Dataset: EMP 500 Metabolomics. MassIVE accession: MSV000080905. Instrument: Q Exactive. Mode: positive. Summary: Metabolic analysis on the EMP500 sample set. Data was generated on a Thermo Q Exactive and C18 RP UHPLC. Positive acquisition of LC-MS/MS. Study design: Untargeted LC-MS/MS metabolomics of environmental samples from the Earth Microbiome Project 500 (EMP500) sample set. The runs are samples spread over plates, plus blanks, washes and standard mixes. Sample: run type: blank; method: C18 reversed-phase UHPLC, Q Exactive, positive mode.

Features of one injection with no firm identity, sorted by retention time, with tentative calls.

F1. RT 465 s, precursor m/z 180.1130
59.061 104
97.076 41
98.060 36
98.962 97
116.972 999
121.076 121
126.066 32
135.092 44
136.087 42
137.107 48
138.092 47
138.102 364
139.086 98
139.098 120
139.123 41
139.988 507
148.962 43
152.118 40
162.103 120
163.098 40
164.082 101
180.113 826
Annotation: C9H14N3O+; most likely C9H13N3O as [M+H]+. No structure assigned.

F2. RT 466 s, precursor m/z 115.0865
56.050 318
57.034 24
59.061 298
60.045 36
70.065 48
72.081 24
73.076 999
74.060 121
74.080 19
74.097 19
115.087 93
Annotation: C5H11N2O+; most likely C5H10N2O as [M+H]+. No structure assigned. (p = 0.90).
Chance of each structure for C5H10N2O [M+H]+: N-(1-aminopropylidene)acetamide, CCC(N)=NC(C)=O (10%); N-ethanimidoyl-N-methylacetamide, CC(=N)N(C)C(C)=O (5%); other (85%)
Assigned peaks: 115.087: C5H11N2O+ precursor; 74.060: C3H8NO+; 73.076: C3H9N2+; 70.065: C4H8N+; 59.061: C2H7N2+; 56.050: C3H6N+

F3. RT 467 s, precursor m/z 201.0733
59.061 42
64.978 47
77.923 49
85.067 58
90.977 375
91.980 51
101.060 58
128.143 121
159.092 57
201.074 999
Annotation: Tentative composition C7H14NaO5+. A better scan would help confirm this.

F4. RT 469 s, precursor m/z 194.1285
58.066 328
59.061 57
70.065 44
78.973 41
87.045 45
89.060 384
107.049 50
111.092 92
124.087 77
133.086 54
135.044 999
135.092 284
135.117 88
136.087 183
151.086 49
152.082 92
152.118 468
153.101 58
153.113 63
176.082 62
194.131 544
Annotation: Tentative composition C10H16N3O+. A better scan would help confirm this.

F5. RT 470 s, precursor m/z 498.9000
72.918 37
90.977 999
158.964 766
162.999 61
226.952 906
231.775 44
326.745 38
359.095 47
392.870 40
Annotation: Likely salt cluster ion: C7H3O10F6Na6+. (p = 0.96)

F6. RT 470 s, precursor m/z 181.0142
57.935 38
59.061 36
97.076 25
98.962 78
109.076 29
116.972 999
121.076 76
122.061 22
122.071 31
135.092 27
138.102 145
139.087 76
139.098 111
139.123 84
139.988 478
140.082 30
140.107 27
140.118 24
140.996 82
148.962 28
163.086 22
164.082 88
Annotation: Likely nickel adduct ion: NiC6H9N3+. (p = 0.54)

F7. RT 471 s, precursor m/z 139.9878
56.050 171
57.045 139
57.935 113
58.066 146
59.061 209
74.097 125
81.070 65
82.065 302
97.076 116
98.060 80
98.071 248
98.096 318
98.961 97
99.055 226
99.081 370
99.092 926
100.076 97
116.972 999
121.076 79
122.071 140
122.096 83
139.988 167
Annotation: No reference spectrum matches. No confident formula.

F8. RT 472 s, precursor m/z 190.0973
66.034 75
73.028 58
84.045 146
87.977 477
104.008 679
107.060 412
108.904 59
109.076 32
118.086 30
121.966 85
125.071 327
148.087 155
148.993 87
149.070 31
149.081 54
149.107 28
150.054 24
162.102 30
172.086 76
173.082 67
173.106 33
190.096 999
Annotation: Tentative composition C10H12N3O+.

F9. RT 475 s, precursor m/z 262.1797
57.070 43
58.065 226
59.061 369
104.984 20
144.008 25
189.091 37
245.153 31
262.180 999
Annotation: Composition C16H24NO2+; not identified further. A better scan would help confirm this.

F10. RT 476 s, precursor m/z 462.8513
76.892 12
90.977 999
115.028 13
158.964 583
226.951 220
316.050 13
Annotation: Likely salt cluster ion: C4H8O10Cl2Na6K+. (p = 0.87)

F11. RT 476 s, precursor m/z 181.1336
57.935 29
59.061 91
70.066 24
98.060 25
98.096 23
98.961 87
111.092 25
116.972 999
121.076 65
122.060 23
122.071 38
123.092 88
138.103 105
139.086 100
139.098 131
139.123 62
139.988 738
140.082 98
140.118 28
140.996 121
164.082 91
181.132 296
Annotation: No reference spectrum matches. No confident formula. Precursor loses C3H6 to 139.086. Small ions: 139.123 C8H15N2+, 139.098 C6H11N4+, 138.103 C7H12N3+, 123.092 C7H11N2+, 121.076 C7H9N2+, 59.061 C2H7N2+.

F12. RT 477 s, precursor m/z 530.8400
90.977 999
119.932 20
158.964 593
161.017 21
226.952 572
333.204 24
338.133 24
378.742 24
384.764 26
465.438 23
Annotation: Likely salt cluster ion: C5H9O12Cl2Na7K+. (p = 0.85)

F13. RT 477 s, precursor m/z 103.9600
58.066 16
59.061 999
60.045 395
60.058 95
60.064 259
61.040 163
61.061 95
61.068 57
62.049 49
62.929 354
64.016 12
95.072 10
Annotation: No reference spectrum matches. No confident formula.

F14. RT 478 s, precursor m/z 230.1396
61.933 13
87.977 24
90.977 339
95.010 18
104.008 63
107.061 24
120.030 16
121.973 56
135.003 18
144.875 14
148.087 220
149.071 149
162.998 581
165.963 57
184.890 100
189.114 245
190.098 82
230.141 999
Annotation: Tentative composition C12H16N5+. A better scan would help confirm this.

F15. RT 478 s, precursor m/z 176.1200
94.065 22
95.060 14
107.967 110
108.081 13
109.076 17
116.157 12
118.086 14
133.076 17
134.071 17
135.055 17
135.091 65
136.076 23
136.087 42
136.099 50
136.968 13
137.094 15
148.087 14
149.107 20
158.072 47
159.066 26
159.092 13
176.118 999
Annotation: Tentative composition C10H14N3+. (p = 0.88).
Assigned peaks: 176.118: C10H14N3+ precursor; 159.092: C10H11N2+; 149.107: C9H13N2+; 148.087: C8H10N3+; 137.094: C7H11N3+•; 136.099: C8H12N2+•; 136.087: C7H10N3+; 135.091: C8H11N2+; 134.071: C7H8N3+; 133.076: C8H9N2+; 109.076: C6H9N2+; 108.081: C7H10N+; 95.060: C5H7N2+; 94.065: C6H8N+
